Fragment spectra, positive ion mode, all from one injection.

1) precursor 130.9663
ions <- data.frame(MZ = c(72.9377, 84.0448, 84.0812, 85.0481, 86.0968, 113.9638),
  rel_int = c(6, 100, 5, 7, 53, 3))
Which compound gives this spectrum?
Unknown. The spectrum may be mixed. RT = 271 s CE 30.

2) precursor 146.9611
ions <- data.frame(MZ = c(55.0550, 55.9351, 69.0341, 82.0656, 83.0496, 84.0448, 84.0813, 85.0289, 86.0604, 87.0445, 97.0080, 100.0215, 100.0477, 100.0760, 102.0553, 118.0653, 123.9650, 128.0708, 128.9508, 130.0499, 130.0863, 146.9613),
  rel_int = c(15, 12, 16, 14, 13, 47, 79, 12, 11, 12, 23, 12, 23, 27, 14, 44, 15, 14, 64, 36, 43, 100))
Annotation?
Mass differences fit H2O to 128.9508. The spectrum may be mixed. RT = 271 s CE 30.

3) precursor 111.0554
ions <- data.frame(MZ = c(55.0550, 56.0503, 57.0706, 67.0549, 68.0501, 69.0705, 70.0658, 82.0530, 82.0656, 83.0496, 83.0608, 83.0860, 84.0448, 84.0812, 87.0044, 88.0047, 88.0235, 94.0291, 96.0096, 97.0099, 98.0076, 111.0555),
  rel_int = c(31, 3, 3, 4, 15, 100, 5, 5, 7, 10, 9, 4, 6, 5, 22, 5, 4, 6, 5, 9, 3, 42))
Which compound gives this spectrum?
Ion formula probably C5H7N2O+. This spectrum alone may not be enough to confirm it. The spectrum may be mixed. RT = 271 s CE 30.

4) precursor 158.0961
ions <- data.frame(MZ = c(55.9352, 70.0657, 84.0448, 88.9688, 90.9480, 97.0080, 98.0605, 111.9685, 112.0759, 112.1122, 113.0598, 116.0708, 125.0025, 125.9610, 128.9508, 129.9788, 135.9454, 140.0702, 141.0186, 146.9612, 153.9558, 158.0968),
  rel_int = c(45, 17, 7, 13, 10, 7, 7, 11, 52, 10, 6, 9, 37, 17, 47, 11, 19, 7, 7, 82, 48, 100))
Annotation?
Low-mass fragments fit 70.0657 C4H8N+. The spectrum may be mixed. RT = 271 s CE 30.

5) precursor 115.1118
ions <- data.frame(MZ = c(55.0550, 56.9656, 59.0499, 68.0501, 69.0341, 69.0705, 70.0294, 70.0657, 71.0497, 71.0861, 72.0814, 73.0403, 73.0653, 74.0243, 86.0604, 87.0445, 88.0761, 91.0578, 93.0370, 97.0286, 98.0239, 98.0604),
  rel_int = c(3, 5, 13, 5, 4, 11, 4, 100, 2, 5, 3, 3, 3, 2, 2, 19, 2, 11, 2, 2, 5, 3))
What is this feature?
Low-mass fragments fit 71.0861 C5H11+, 70.0657 C4H8N+. The spectrum may be mixed. RT = 271 s CE 30.

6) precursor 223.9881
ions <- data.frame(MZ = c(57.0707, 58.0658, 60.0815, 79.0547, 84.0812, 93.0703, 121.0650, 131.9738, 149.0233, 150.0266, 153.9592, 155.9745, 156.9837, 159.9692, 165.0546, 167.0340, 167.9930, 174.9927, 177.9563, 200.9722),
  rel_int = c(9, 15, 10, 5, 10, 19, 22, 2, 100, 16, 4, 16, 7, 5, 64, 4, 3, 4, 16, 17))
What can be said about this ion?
Low-mass fragments fit 149.0233 C8H5O3+. The spectrum may be mixed. RT = 271 s CE 30.

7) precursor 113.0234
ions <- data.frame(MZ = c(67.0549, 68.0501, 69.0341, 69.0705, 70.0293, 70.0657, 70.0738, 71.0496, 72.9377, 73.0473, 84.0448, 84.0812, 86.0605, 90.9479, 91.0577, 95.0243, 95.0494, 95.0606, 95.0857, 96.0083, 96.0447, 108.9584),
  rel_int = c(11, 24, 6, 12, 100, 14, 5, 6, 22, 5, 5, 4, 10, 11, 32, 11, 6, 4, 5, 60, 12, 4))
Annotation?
Low-mass fragments fit 69.0341 C4H5O+. The spectrum may be mixed. RT = 272 s CE 30.

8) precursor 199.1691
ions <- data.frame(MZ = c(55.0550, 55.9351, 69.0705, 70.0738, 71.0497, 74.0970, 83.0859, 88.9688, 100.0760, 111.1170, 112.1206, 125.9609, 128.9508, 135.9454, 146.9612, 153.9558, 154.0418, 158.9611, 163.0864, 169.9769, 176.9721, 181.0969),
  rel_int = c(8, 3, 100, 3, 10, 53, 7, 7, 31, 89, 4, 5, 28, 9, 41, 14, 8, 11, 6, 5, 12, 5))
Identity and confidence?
Ion formula C12H23O2+; adduct and structure open. This scan alone may not settle the call. Confidence 0.96. The spectrum may be mixed. RT = 272 s CE 30.
Peak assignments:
m/z 55.0550 C4H7+
m/z 69.0705 C5H9+
m/z 71.0497 C4H7O+
m/z 83.0859 C6H11+
m/z 111.1170 C8H15+

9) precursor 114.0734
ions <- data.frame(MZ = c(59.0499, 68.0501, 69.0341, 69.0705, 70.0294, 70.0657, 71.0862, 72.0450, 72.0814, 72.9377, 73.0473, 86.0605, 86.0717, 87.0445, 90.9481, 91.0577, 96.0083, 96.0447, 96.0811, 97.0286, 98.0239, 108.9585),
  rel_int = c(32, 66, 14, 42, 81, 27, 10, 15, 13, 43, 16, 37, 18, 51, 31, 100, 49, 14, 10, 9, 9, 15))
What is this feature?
Not annotated. The spectrum may be mixed. RT = 273 s CE 30.

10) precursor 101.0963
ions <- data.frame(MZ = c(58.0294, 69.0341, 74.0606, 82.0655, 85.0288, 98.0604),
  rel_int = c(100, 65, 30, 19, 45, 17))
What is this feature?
Unassigned. The spectrum may be mixed. RT = 273 s CE 30.

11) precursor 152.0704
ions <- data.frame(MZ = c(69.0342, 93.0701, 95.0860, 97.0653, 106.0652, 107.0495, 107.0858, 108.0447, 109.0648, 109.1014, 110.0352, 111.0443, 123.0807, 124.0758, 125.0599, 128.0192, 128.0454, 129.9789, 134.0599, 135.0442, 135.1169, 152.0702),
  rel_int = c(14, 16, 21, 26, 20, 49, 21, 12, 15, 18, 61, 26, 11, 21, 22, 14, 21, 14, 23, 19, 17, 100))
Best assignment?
Ion formula C8H10NO2+; adduct and structure open. Confidence 0.99. The spectrum may be mixed. RT = 273 s CE 30.
Peak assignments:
m/z 69.0342 C4H5O+
m/z 93.0701 C7H9+
m/z 97.0653 C6H9O+
m/z 106.0652 C7H8N+
m/z 107.0495 C7H7O+
m/z 108.0447 C6H6NO+
m/z 109.0648 C7H9O+
m/z 111.0443 C6H7O2+
m/z 124.0758 C7H10NO+
m/z 125.0599 C7H9O2+
m/z 134.0599 C8H8NO+
m/z 135.0442 C8H7O2+
m/z 152.0702 C8H10NO2+ (precursor)

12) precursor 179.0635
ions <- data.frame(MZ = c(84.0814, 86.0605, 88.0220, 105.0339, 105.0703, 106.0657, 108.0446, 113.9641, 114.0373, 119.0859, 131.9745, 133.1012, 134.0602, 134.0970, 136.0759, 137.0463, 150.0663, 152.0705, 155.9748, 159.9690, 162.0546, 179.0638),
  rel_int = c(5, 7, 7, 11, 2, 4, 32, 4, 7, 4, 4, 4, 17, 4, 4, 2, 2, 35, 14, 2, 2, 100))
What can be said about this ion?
Low-mass fragments fit 119.0859 C9H11+, 106.0657 C7H8N+, 105.0703 C8H9+. RT = 273 s CE 30.

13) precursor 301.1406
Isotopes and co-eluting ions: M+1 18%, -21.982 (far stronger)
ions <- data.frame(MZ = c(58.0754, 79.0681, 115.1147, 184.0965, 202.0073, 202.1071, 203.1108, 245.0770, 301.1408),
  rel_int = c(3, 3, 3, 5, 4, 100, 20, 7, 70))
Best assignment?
Ion formula probably C16H22NaO4+. This scan alone may not settle the call. Much of the strong signal is not assigned to this ion. RT = 273 s CE 30.

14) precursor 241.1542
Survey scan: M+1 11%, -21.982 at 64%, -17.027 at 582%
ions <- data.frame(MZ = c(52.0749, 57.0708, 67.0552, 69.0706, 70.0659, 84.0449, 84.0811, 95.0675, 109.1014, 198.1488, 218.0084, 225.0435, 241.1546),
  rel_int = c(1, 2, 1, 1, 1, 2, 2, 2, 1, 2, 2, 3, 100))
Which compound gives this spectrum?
Ion formula probably C12H21N2O3+. Confidence 0.79. RT = 274 s CE 30.
Peak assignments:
m/z 57.0708 C4H9+
m/z 67.0552 C5H7+
m/z 69.0706 C5H9+
m/z 70.0659 C4H8N+
m/z 84.0449 C4H6NO+
m/z 84.0811 C5H10N+
m/z 109.1014 C8H13+
m/z 198.1488 C11H20NO2+
m/z 241.1546 C12H21N2O3+ (precursor)
Ranked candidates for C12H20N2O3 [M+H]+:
5-(3-methylbutyl)-5-propyl-1,3-diazinane-2,4,6-trione, CCCC1(CCC(C)C)C(=O)NC(=O)NC1=O (13%)
5-(2-methylbutyl)-5-propyl-1,3-diazinane-2,4,6-trione, CCCC1(CC(C)CC)C(=O)NC(=O)NC1=O (12%)
5-pentan-3-yl-5-propyl-1,3-diazinane-2,4,6-trione, CCCC1(C(CC)CC)C(=O)NC(=O)NC1=O (5%)
something else (70%)

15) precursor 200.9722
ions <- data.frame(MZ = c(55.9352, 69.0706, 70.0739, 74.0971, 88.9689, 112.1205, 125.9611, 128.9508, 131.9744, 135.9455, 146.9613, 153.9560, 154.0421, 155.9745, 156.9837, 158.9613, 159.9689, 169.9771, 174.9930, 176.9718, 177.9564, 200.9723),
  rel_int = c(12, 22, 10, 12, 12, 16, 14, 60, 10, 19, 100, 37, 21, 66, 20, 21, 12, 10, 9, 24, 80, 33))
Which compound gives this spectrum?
Likely inorganic or metal-containing ion. Confidence 0.80. The spectrum may be mixed. RT = 274 s CE 30.

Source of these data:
Species: Mus musculus
Acquired on: Thermo Q Exactive Orbitrap
Run details: material: kidney; treatment: unilateral ischemia-reperfusion (UIR); method: positive mode; strain: C57BL/6; time: day 21 after surgery; surgery: UIR
Study: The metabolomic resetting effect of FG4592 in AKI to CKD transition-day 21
